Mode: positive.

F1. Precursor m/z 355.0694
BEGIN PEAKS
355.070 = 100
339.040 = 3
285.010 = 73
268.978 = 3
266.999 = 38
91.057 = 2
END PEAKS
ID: Reads as siloxane background ion. Confidence 0.95. RT = 7.6 min

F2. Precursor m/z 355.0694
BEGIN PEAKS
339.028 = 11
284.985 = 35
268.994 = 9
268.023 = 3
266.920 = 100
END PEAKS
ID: Reads as siloxane background ion. This scan alone may not settle the call. Confidence 0.93. RT = 7.6 min

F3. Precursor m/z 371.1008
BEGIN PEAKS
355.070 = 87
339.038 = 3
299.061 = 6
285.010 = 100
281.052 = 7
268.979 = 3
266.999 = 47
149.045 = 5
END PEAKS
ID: Reads as siloxane background ion. This scan alone may not settle the call. Confidence 0.93. RT = 7.6 min

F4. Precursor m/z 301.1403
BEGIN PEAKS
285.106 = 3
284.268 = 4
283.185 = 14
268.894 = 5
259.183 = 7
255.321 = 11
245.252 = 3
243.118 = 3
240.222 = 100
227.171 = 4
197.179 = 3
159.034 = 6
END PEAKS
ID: Composition C16H22NaO4+; not identified further. This ion alone may not settle the call. Some main peaks are unassigned, so the spectrum may be mixed. RT = 7.7 min

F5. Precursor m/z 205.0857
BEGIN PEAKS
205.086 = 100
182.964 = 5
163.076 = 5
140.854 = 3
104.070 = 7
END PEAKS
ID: Ion formula probably C12H13O3+. This scan alone may not settle the call. RT = 7.7 min

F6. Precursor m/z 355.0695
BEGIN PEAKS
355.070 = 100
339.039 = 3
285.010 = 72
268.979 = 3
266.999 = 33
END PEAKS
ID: Reads as siloxane background ion. Confidence 0.95. RT = 7.7 min

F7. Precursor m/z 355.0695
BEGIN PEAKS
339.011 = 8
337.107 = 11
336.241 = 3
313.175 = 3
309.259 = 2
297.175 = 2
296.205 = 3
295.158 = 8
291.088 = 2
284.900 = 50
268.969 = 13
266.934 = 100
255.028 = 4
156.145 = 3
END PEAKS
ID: Reads as siloxane background ion. This scan alone may not settle the call. Confidence 0.93. RT = 7.8 min

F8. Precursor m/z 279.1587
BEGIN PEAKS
239.921 = 10
239.901 = 3
229.923 = 23
149.023 = 100 [C8H5O3+]
END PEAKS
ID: C16H23O4+; most likely C16H22O4 as [M+H]+. No structure assigned. Class: Benzene and substituted derivatives. This scan alone may not settle the call. Confidence 0.91. RT = 7.8 min.
Possible structures for C16H22O4 [M+H]+ (probability): Dibutyl phthalate, CCCCOC(=O)c1ccccc1C(=O)OCCCC 0.30 | Diisobutyl phthalate, CC(C)COC(=O)c1ccccc1C(=O)OCC(C)C 0.10 | MEHP, CCCCC(CC)COC(=O)c1ccccc1C(=O)O 0.07 | Octyl hydrogen phthalate, CCCCCCCCOC(=O)c1ccccc1C(=O)O 0.05 | not listed 0.48

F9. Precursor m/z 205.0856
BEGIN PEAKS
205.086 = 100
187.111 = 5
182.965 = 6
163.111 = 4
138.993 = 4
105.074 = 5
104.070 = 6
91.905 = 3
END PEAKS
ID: Ion formula probably C12H13O3+. This scan alone may not settle the call. RT = 7.8 min

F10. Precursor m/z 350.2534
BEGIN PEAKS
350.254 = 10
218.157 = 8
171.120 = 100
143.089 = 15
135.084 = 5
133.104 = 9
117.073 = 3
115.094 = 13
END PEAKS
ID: Formula candidates: C18H40NOS2+, score 0.09. RT = 7.9 min

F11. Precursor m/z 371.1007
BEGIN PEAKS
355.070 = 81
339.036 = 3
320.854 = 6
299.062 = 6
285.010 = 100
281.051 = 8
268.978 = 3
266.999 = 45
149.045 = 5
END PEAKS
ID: Reads as siloxane background ion. This scan alone may not settle the call. Confidence 0.93. RT = 7.9 min

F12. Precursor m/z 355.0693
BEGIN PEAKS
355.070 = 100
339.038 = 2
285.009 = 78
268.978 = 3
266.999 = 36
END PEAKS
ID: Reads as siloxane background ion. Confidence 0.95. RT = 7.9 min

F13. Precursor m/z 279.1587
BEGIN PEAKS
249.903 = 3
239.922 = 8
239.902 = 4
229.924 = 23
211.914 = 3
149.023 = 100 [C8H5O3+]
END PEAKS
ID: C16H23O4+; most likely C16H22O4 as [M+H]+. No structure assigned. Class: Benzene and substituted derivatives. Confidence 0.92. RT = 8.0 min.
Possible structures for C16H22O4 [M+H]+ (probability): Dibutyl phthalate, CCCCOC(=O)c1ccccc1C(=O)OCCCC 0.30 | Diisobutyl phthalate, CC(C)COC(=O)c1ccccc1C(=O)OCC(C)C 0.08 | MEHP, CCCCC(CC)COC(=O)c1ccccc1C(=O)O 0.05 | Octyl hydrogen phthalate, CCCCCCCCOC(=O)c1ccccc1C(=O)O 0.05 | not listed 0.52

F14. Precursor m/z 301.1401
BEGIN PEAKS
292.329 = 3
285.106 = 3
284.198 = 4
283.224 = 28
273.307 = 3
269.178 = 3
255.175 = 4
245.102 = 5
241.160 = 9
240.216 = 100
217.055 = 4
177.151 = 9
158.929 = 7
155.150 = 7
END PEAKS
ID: Composition C16H22NaO4+; not identified further. This ion alone may not settle the call. Some main peaks are unassigned, so the spectrum may be mixed. RT = 8.0 min

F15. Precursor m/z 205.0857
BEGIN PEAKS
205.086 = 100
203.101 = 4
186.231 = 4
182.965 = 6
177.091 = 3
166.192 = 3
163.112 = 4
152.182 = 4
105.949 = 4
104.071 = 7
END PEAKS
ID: Ion formula probably C12H13O3+. This scan alone may not settle the call. RT = 8.0 min

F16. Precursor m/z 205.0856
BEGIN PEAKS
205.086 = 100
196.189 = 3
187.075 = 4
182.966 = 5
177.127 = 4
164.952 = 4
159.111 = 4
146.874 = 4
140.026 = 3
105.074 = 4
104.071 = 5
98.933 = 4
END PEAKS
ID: Ion formula probably C12H13O3+. This scan alone may not settle the call. RT = 8.2 min

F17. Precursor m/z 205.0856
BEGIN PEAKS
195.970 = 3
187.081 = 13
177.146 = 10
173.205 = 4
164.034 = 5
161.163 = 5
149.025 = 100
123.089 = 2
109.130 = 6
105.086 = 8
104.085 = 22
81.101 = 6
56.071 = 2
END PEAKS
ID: Ion formula probably C12H13O3+. This scan alone may not settle the call. Some main peaks are unassigned, so the spectrum may be mixed. RT = 8.2 min

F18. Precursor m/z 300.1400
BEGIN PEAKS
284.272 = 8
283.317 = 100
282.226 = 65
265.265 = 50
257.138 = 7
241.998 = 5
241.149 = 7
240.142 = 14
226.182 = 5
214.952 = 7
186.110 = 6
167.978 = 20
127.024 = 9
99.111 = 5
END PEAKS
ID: Ion formula probably C10H18N7O4+. Some main peaks are unassigned, so the spectrum may be mixed. RT = 8.2 min

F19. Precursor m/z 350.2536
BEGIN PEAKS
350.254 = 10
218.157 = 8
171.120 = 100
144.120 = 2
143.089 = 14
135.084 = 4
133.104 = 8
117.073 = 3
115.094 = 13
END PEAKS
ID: Formula candidates: C18H40NOS2+, score 0.11. RT = 8.2 min

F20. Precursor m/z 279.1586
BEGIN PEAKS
279.155 = 3
249.904 = 3
239.921 = 10
239.902 = 3
229.924 = 22
149.023 = 100 [C8H5O3+]
END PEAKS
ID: C16H23O4+; most likely C16H22O4 as [M+H]+. No structure assigned. Class: Benzene and substituted derivatives. This scan alone may not settle the call. Confidence 0.91. RT = 8.3 min.
Possible structures for C16H22O4 [M+H]+ (probability): Dibutyl phthalate, CCCCOC(=O)c1ccccc1C(=O)OCCCC 0.30 | Diisobutyl phthalate, CC(C)COC(=O)c1ccccc1C(=O)OCC(C)C 0.10 | MEHP, CCCCC(CC)COC(=O)c1ccccc1C(=O)O 0.07 | Octyl hydrogen phthalate, CCCCCCCCOC(=O)c1ccccc1C(=O)O 0.05 | not listed 0.48

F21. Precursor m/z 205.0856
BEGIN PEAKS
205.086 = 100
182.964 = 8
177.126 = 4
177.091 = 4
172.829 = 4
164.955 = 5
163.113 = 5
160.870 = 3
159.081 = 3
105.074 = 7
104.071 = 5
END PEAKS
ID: Ion formula probably C12H13O3+. This scan alone may not settle the call. RT = 8.3 min

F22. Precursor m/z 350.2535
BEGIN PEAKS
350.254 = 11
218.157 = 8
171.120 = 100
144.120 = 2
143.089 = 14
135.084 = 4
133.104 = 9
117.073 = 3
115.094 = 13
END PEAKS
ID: Formula candidates: C18H40NOS2+, score 0.11. RT = 8.3 min

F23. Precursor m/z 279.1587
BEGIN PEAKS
279.157 = 2 [C16H23O4+ precursor]
249.903 = 3
239.922 = 11
239.902 = 5
229.923 = 27
211.912 = 2
149.023 = 100 [C8H5O3+]
END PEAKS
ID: C16H23O4+; most likely C16H22O4 as [M+H]+. No structure assigned. Class: Benzene and substituted derivatives. This scan alone may not settle the call. Confidence 0.89. RT = 8.4 min.
Possible structures for C16H22O4 [M+H]+ (probability): Dibutyl phthalate, CCCCOC(=O)c1ccccc1C(=O)OCCCC 0.26 | Diisobutyl phthalate, CC(C)COC(=O)c1ccccc1C(=O)OCC(C)C 0.07 | Octyl hydrogen phthalate, CCCCCCCCOC(=O)c1ccccc1C(=O)O 0.05 | not listed 0.62

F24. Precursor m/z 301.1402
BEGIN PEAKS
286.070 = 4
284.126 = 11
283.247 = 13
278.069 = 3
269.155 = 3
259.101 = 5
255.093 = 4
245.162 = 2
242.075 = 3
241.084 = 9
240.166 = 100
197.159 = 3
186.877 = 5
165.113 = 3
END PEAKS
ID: Composition C16H22NaO4+; not identified further. This ion alone may not settle the call. Some main peaks are unassigned, so the spectrum may be mixed. RT = 8.4 min

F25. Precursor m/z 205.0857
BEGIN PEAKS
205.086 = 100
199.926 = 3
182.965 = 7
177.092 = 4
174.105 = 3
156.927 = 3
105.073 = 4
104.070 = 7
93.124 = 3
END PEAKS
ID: Ion formula probably C12H13O3+. This scan alone may not settle the call. RT = 8.4 min

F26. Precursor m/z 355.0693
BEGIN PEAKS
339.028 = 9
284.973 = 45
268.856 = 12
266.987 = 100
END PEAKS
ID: Reads as siloxane background ion. This scan alone may not settle the call. Confidence 0.93. RT = 8.5 min

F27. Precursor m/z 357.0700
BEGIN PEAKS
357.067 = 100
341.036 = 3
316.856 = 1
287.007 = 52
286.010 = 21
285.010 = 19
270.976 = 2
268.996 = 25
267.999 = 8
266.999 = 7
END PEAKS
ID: Formula candidates: C15H12F3N2O5+, score 0.09. RT = 8.6 min

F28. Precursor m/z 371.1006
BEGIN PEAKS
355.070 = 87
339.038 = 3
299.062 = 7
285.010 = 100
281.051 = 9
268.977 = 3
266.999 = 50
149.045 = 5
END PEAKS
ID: Reads as siloxane background ion. This scan alone may not settle the call. Confidence 0.93. RT = 8.6 min

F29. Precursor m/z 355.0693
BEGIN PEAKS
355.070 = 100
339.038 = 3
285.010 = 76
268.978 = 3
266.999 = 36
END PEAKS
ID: Reads as siloxane background ion. Confidence 0.95. RT = 8.6 min

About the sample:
MS platform: LTQ Velos ETD
Sample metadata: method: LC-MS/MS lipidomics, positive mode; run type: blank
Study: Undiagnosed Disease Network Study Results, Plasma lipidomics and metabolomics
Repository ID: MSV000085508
